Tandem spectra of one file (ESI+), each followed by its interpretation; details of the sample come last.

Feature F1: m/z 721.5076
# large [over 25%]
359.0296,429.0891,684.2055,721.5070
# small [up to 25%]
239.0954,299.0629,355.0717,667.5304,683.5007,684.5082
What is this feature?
Reads as siloxane background ion. Observed at 8.0 min.

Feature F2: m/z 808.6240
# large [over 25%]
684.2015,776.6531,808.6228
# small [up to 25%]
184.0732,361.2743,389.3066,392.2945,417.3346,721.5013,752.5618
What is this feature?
Tentative composition C47H87NO7P+. Observed at 8.0 min.

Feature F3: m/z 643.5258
# large [over 25%]
337.2732,341.3055 [C21H41O3+],603.5367 [C39H71O4+ loss of HNaO],638.5752
# small [up to 25%]
313.2723 [C19H37O3+],339.2889,365.3071 [C23H41O3+],565.5233,600.5511,621.5475
Identity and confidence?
C39H72NaO5+; most likely C39H72O5 as [M+Na]+. No structure assigned. Observed at 8.1 min.

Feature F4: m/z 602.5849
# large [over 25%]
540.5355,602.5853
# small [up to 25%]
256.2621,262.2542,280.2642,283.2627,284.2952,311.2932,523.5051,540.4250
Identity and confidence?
Tentative composition C40H76NO2+. Much of the strong signal is not assigned to this ion. Observed at 8.1 min.

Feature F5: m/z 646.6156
# large [over 25%]
262.2529 [C18H32N+],602.5870 [C40H76NO2+ loss of C2H4O],628.6025 [C42H78NO2+ loss of H2O],642.5805
# small [up to 25%]
264.2682,280.2631 [C18H34NO+],540.5338 [C34H70NO3+],610.5913 [C42H76NO+ loss of 2 H2O],620.5967 [C40H78NO3+ loss of C2H2],646.6111 [C42H80NO3+ precursor]
Identity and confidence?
The ion is C42H80NO3+. Observed at 8.1 min.

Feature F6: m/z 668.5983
# large [over 25%]
262.2526 [C18H32N+],602.5823 [C38H77NNaO2+ loss of C4H2O],628.6060 [C42H78NO2+ loss of HNaO],642.5815,646.5975
# small [up to 25%]
250.2511 [C15H33NNa+],264.2671,280.2627,540.5356 [C34H70NO3+],610.5992
Annotation?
Tentatively the lipid Cer 42:3;O2 (C42H79NO3, [M+Na]+). Another ion of the same compound would help confirm this. Observed at 8.1 min.

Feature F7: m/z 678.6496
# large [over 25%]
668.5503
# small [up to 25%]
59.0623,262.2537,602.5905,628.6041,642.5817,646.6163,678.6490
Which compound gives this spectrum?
Reads as inorganic or metal-containing ion. Observed at 8.1 min.

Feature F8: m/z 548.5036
# large [over 25%]
149.0595 [C9H9O2+],419.3535 [C27H47O3+],475.4167 [C31H55O3+ loss of C4H11N],548.5063 [C35H66NO3+ precursor]
# small [up to 25%]
107.0489 [C7H7O+],163.1118 [C11H15O+],167.0702 [C9H11O3+],205.1222,473.2678,531.4791 [C35H63O3+ loss of NH3]
Best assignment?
Likely Irganox 1076, CCCCCCCCCCCCCCCCCCOC(=O)CCc1cc(C(C)(C)C)c(O)c(C(C)(C)C)c1 or a close isomer (C35H62O3, [M+NH4]+). Observed at 8.2 min.
Chance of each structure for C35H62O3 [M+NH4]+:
- Irganox 1076, CCCCCCCCCCCCCCCCCCOC(=O)CCc1cc(C(C)(C)C)c(O)c(C(C)(C)C)c1 (0.77)
- octadecyl 3-(2,3-ditert-butyl-4-hydroxyphenyl)propanoate, CCCCCCCCCCCCCCCCCCOC(=O)CCc1ccc(O)c(C(C)(C)C)c1C(C)(C)C (0.03)
- none of these (0.20)

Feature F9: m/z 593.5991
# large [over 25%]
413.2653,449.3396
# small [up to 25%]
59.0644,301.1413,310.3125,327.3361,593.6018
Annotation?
Tentative composition C38H77N2O2+. Much of the strong signal is not assigned to this ion. Observed at 8.2 min.

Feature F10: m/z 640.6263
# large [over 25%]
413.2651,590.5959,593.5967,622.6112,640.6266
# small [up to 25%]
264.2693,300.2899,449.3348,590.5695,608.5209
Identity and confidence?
Tentative composition C40H82NO4+. Observed at 8.2 min.

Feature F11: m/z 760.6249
# large [over 25%]
184.0731 [C5H15NO4P+],619.6038 [C41H79O3+],640.6246 [C40H82NO4+],666.6429 [C42H84NO4+ loss of CH3O3P]
# small [up to 25%]
413.2650 [C19H42O7P+],590.5847 [C39H76NO2+],622.6123 [C40H80NO3+],631.5692 [C41H75O4+],648.6312 [C42H82NO3+],698.6844
Best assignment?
Tentative composition C43H87NO7P+. Observed at 8.2 min.

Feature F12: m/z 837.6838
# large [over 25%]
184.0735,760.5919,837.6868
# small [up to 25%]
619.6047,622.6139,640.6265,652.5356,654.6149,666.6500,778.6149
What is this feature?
Tentative composition C47H95N2NaO6P+. Observed at 8.2 min.

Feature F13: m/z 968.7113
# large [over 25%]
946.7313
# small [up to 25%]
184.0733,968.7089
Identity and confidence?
Tentative composition C58H99NO8P+. This scan alone may not settle the call. Much of the strong signal is not assigned to this ion. Observed at 8.2 min.

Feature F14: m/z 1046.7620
# large [over 25%]
1046.7601 [C64H105NO8P+ precursor]
# small [up to 25%]
124.9999 [C2H6O4P+],184.0728 [C5H15NO4P+],184.8563,184.9608,185.1679,550.3296,736.5287,1021.7502 [C62H104NO8P+•],1043.4230
What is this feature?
C64H105NO8P+; most likely C64H104NO8P as [M+H]+. No structure assigned. Observed at 8.3 min.

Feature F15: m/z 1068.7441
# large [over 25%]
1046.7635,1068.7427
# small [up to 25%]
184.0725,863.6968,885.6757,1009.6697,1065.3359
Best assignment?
Tentative composition C64H104NNaO8P+. Observed at 8.3 min.

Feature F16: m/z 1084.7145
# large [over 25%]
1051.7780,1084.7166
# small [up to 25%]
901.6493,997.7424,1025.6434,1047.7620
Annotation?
Tentative composition C64H104KNO8P+. Another ion of the same compound would help confirm this. Observed at 8.3 min.

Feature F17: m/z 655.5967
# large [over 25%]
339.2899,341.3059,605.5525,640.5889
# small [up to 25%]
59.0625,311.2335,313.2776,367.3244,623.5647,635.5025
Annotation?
Tentative composition C39H79N2O5+. Another ion of the same compound would help confirm this. Observed at 8.4 min.

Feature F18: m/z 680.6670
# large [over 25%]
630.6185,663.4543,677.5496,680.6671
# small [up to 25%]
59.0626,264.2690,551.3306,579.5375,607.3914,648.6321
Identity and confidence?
Reads as inorganic or metal-containing ion. This scan alone may not settle the call. Observed at 8.4 min.

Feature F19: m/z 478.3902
# large [over 25%]
88.1125 [C5H14N+]
# small [up to 25%]
279.0959,366.2637 [C21H36NO4+],478.3884 [C29H52NO4+ precursor]
What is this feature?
Tentative composition C29H52NO4+. Likely class: Steroids and steroid derivatives. Observed at 8.4 min.

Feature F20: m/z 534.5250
# large [over 25%]
534.5237 [C35H68NO2+ precursor]
# small [up to 25%]
252.2695 [C17H34N+],264.2678 [C18H34N+],282.2773,294.2788 [C19H36NO+],366.2654,475.2957,478.3870,492.4057,516.5140 [C35H66NO+ loss of H2O]
What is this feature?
The ion is C35H68NO2+. Observed at 8.5 min.

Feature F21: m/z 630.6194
# large [over 25%]
264.2688 [C18H34N+],534.5269 [C35H68NO2+ loss of C7H12],604.6036 [C40H78NO2+ loss of C2H2],630.6176 [C42H80NO2+ precursor]
# small [up to 25%]
252.2675 [C17H34N+],282.2799 [C18H36NO+],478.3892,516.5128 [C35H66NO+],586.5909 [C40H76NO+ loss of C2H4O],622.6161
Which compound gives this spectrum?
The ion is C42H80NO2+. This scan alone may not settle the call. Observed at 8.5 min.

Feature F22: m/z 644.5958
# large [over 25%]
604.6029,630.6191,644.5969 [C40H79NNaO3+ precursor]
# small [up to 25%]
264.2684 [C18H34N+],282.2788 [C18H36NO+],516.5056,534.5261 [C35H68NO2+],586.5890,612.6092,622.6178
Identity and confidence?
Probably Cer 40:1;O2, C40H79NO3, as [M+Na]+. Observed at 8.5 min.

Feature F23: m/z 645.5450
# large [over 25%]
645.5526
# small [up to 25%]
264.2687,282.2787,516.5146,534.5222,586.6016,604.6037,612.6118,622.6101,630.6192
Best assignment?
Reads as inorganic or metal-containing ion. Observed at 8.5 min.

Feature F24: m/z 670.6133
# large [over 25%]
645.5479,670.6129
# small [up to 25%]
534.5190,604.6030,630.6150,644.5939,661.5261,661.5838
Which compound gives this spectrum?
The ion is C42H81NNaO3+. Another ion of the same compound would help confirm this. Observed at 8.5 min.

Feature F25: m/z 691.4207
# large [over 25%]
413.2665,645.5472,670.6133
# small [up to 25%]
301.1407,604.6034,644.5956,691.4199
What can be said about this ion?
Tentative composition C40H60NaO8+. This scan alone may not settle the call. Much of the strong signal is not assigned to this ion. Observed at 8.5 min.

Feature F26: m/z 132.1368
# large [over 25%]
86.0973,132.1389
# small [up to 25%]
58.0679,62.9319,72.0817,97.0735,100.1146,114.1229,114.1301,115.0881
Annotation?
Small ions: 86.0973 C5H12N+, 72.0817 C4H10N+. Often a marker: 86.0973 (leucine or isoleucine immonium); isomers are possible. Observed at 8.5 min.

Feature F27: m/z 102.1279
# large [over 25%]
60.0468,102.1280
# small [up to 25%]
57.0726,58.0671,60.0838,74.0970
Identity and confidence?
Tentative composition C6H16N+. Observed at 8.5 min.

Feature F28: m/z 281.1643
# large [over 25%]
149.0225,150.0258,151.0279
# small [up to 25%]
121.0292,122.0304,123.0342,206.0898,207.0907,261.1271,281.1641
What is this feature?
Tentative composition C16H23O4+. The selected precursor is its M+2 isotope peak. Observed at 8.5 min.

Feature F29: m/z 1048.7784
# large [over 25%]
1048.7767 [C64H107NO8P+ precursor]
# small [up to 25%]
124.9994 [C2H6O4P+],184.0727 [C5H15NO4P+],738.5468,974.7633,1045.4318
Which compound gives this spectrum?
Tentative composition C64H107NO8P+. Observed at 8.6 min.

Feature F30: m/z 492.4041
# large [over 25%]
102.1280 [C6H16N+],149.0231 [C8H5O3+]
# small [up to 25%]
60.0840,205.0810,279.1514,363.1702,363.3329,380.2812 [C22H38NO4+],380.3630,419.2430
Annotation?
Tentative composition C30H54NO4+. This scan alone may not settle the call. Observed at 8.8 min.
Chance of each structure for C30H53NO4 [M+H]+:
- CCCCCCNC(=O)CCC(C)C1CCC2C3C(O)CC4CC(O)CCC4(C)C3CC(O)C12C (0.11)
- CCCCCCNC(=O)CCC(C)C1CCC2C3C(O)C(O)C4CC(O)CCC4(C)C3CCC12C (in silico) (0.03)
- none of these (0.86)

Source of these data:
Organism: Mus musculus
Sex: female
Method: QTOF positive mode
Time: 1 year old
Material: retinal tissue
Title: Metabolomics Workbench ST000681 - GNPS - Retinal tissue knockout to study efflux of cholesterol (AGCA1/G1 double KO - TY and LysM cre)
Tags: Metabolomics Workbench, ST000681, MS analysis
